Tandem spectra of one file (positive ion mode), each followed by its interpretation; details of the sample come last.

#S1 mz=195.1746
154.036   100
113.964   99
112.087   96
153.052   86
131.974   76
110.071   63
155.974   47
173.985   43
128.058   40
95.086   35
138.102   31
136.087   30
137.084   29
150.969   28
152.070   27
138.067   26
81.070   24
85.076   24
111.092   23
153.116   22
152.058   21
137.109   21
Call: C13H23O+; most likely C13H22O as [M+H]+. No structure assigned. Some main peaks are unassigned, so the spectrum may be mixed. tR 0.5 min.

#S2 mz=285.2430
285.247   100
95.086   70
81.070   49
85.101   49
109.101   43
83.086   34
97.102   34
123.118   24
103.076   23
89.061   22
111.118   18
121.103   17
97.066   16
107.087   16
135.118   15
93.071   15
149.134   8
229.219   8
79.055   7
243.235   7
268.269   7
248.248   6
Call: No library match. Candidate ion formulas, none certain: C17H33O3+, score 0.72. Assuming C17H33O3+: assigned ions: 109.101 C8H13+, 97.066 C6H9O+, 95.086 C7H11+, 93.071 C7H9+, 85.101 C6H13+, 83.086 C6H11+, 81.070 C6H9+, 79.055 C6H7+. tR 0.5 min.

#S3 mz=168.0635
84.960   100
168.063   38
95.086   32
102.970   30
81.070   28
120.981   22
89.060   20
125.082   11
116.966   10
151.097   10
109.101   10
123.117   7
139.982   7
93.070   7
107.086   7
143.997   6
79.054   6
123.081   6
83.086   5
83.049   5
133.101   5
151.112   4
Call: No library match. Formula: undetermined. Fragments with one fitting formula: 89.060 C4H9O2+. tR 0.6 min.

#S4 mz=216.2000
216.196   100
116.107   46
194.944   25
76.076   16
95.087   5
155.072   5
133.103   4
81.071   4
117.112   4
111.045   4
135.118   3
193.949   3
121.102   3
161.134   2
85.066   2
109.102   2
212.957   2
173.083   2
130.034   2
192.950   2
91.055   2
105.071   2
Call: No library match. Formula: undetermined. tR 1.0 min.

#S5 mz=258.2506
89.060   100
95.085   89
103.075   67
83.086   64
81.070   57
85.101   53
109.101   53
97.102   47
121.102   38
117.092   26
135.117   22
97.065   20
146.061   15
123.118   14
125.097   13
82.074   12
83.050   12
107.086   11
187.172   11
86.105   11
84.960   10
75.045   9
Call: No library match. Formula: undetermined. tR 1.2 min.

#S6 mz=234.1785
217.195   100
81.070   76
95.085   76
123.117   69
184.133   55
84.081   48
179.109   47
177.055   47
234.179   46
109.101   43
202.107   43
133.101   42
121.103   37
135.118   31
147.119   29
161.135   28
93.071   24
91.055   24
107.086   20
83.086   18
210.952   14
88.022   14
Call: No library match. Formula: undetermined. tR 2.4 min.

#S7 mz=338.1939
184.170   100 "C11H22NO+ loss of C5H7NaO4"
338.194   18 "C16H29NNaO5+ (precursor)"
185.173   13
311.193   5
323.174   5
83.086   4 "C6H11+"
84.081   4 "C5H10N+"
111.118   4 "C8H15+"
97.102   4
95.086   2
81.071   2
298.278   2
109.102   2
Call: Tentative composition C16H29NNaO5+. Another ion of the same compound would help confirm this. tR 2.4 min.

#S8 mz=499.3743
499.374   100 "C27H51N2O6+ (precursor)"
116.107   81 "C6H14NO+"
102.091   60 "C5H12NO+"
123.117   12
184.172   9
84.082   8 "C5H10N+"
302.201   7
117.111   5
142.124   4
316.215   3
81.071   3
128.108   3
198.187   2
Call: Tentative composition C27H51N2O6+. A better scan would help confirm this. tR 2.6 min.
Ranked candidates for C27H50N2O6 [M+H]+: CCCON1C(C(C)C)CC(OC(=O)CC(=O)OC2CC(C(C)C)N(OC)C(C)(C)C2)CC1(C)C: 9% | CCCON1C(C)(C)CC(OC(=O)CC(=O)OC2CC(C)(C)N(OCCC)C(C)(C)C2)CC1(C)C: 6% | none of these: 85%

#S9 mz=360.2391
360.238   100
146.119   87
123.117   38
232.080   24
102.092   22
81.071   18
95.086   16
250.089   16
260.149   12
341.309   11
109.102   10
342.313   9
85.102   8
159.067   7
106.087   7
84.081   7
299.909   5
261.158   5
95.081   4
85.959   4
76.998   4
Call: Tentative composition C18H34NO6+. tR 2.8 min.

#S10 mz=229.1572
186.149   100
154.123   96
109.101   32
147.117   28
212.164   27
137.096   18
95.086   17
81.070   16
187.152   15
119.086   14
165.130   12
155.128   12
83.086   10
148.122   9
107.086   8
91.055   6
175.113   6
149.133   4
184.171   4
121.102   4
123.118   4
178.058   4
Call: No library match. Formula: undetermined. Fragments with one fitting formula: 147.117 C11H15+, 137.096 C9H13O+, 119.086 C9H11+, 109.101 C8H13+, 107.086 C8H11+, 95.086 C7H11+, 91.055 C7H7+, 83.086 C6H11+, 81.070 C6H9+. tR 3.5 min.

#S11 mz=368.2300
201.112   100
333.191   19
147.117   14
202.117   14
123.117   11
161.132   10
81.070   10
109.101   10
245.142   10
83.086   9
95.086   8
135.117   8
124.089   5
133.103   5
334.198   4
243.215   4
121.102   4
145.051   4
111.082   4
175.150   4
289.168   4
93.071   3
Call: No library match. Formula: undetermined. Fragments with one fitting formula: 161.132 C12H17+, 147.117 C11H15+, 109.101 C8H13+, 95.086 C7H11+, 83.086 C6H11+, 81.070 C6H9+. tR 3.5 min.

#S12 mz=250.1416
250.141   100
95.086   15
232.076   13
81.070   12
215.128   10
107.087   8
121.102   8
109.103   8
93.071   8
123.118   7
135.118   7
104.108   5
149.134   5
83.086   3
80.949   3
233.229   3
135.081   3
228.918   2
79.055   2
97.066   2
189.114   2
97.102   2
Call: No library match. Formula: undetermined. Fragments with one fitting formula: 104.108 C5H14NO+, 97.102 C7H13+, 97.066 C6H9O+, 95.086 C7H11+, 93.071 C7H9+, 83.086 C6H11+, 81.070 C6H9+, 79.055 C6H7+. tR 3.5 min.

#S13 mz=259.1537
259.153   100 "C13H23O5+ (precursor)"
215.128   88 "C11H19O4+ loss of C2H4O"
97.101   28 "C7H13+ loss of C6H10O5"
125.098   19
84.961   19
172.955   16
198.152   14
123.118   14
216.135   14
217.961   13
95.086   12 "C7H11+ loss of C6H12O5"
194.942   10
212.953   8
99.045   7 "C5H7O2+ loss of C8H16O3"
107.086   7 "C8H11+ loss of C5H12O5"
83.086   7 "C6H11+ loss of C7H12O5"
195.971   6
197.119   6
187.029   6
79.055   6 "C6H7+ loss of C7H16O5"
81.071   5 "C6H9+ loss of C7H14O5"
109.102   5 "C8H13+ loss of C5H10O5"
Call: Tentative composition C13H23O5+. tR 3.6 min.
Ranked candidates for C13H22O5 [M+H]+: C=COC(=O)CCCCCCCC(=O)OCCO (in silico): 11% | none of these: 89%

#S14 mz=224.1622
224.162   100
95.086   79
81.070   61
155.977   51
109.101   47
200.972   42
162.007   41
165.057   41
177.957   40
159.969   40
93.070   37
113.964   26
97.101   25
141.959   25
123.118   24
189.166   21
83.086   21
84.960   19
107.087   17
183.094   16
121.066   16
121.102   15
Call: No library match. Formula: undetermined. Fragments with one fitting formula: 97.101 C7H13+, 83.086 C6H11+. tR 3.7 min.

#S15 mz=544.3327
201.112   100 "C10H17O4+"
245.138   17 "C12H21O5+"
89.060   16 "C4H9O2+"
289.169   14
202.117   12
133.088   10
84.081   7
183.103   5
509.301   4
290.171   3
123.117   3
299.261   3
333.193   3
81.071   3
246.144   3
177.114   2
83.086   2
421.255   2
95.086   2
133.079   2
Call: Tentatively O=C(CCCCCCC(=O)OCCOCCOCCOCCO)OCCOCCOCCOCCO (C24H46O12, [M+NH4]+). tR 3.7 min.
Ranked candidates for C24H46O12 [M+NH4]+: O=C(CCCCCCC(=O)OCCOCCOCCOCCO)OCCOCCOCCOCCO: 59% | none of these: 41%

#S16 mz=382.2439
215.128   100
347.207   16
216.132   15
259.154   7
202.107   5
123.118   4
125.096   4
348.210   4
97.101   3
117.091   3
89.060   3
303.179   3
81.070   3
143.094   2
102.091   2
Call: C17H36NO8+; most likely C17H32O8 as [M+NH4]+. No structure assigned. Some main peaks are unassigned, so the spectrum may be mixed. tR 3.8 min.

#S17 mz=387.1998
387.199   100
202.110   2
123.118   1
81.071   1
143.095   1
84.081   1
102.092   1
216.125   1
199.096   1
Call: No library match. Formula: undetermined. Fragments with one fitting formula: 102.092 C5H12NO+, 84.081 C5H10N+, 81.071 C6H9+. tR 3.8 min.

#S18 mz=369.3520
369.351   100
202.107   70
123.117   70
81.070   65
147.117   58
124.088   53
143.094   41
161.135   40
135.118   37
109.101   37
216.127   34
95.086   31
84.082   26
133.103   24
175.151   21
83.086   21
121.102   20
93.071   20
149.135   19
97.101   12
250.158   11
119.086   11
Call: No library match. Formula: undetermined. Fragments with one fitting formula: 147.117 C11H15+, 119.086 C9H11+, 109.101 C8H13+, 97.101 C7H13+, 95.086 C7H11+, 93.071 C7H9+, 83.086 C6H11+, 81.070 C6H9+. tR 3.8 min.

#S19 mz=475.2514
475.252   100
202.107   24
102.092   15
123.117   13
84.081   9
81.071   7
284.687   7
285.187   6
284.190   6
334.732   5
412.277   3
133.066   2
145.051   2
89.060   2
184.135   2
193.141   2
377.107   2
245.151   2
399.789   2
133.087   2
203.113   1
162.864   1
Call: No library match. Formula: undetermined. Fragments with one fitting formula: 102.092 C5H12NO+, 89.060 C4H9O2+, 84.081 C5H10N+, 81.071 C6H9+. tR 3.9 min.

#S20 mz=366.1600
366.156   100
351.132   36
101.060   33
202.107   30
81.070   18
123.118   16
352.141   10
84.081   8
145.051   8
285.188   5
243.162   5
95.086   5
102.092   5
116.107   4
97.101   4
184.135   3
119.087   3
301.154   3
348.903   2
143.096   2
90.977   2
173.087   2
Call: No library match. Formula: undetermined. Fragments with one fitting formula: 116.107 C6H14NO+, 102.092 C5H12NO+, 97.101 C7H13+, 95.086 C7H11+, 84.081 C5H10N+, 81.070 C6H9+. tR 4.3 min.

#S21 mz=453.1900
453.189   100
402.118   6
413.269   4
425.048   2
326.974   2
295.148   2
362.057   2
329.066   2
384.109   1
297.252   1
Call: Ion formula C24H30NaO7+; adduct and structure open. Another ion of the same compound would help confirm this. tR 4.3 min.

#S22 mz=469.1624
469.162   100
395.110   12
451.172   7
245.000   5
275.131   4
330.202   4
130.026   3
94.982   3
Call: Tentative composition C24H30KO7+. Another ion of the same compound would help confirm this. tR 4.4 min.

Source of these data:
The study covers: Homo sapiens, Propionibacterium acnes
MS platform: Q Exactive
Preparation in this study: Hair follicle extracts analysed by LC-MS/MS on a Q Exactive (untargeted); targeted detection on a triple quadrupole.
Material: hair follicle extract
Dataset: hair follicles propimycin detection
